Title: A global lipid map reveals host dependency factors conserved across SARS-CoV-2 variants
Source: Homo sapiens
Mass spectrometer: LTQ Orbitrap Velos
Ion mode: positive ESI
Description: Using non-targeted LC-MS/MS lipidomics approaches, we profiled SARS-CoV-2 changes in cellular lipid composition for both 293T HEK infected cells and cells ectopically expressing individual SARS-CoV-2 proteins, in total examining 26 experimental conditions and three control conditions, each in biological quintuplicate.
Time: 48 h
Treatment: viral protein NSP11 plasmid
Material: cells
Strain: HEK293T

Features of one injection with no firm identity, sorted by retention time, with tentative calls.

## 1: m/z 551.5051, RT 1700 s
95.0859 0.580 C7H11+, 97.1016 0.198 C7H13+, 99.1172 0.019, 109.1016 0.400 C8H13+, 111.1173 0.080 C8H15+, 123.1174 0.219 C9H15+, 125.1330 0.036 C9H17+, 137.1331 0.113 C10H17+, 151.1489 0.048 C11H19+, 165.1646 0.032 C12H21+, 211.2065 0.032 C14H27O+, 221.2273 0.056 C16H29+, 239.2381 0.322 C16H31O+, 551.5057 1.000 C35H67O4+ (precursor)
Annotation: Composition C35H67O4+; not identified further. Class: Glycerolipids. (p = 1.00)

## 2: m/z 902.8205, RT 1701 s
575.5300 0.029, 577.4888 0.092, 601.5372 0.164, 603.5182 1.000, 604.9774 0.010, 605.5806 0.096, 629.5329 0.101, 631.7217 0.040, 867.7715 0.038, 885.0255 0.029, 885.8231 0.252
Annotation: Composition C57H108NO6+; not identified further.

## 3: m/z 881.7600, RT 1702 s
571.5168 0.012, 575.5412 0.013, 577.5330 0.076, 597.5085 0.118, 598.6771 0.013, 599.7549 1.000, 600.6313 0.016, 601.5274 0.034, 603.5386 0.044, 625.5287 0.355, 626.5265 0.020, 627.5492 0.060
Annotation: Composition C55H102NaO6+; not identified further. A better scan would help confirm this. Some main peaks are unassigned, so the spectrum may be mixed.
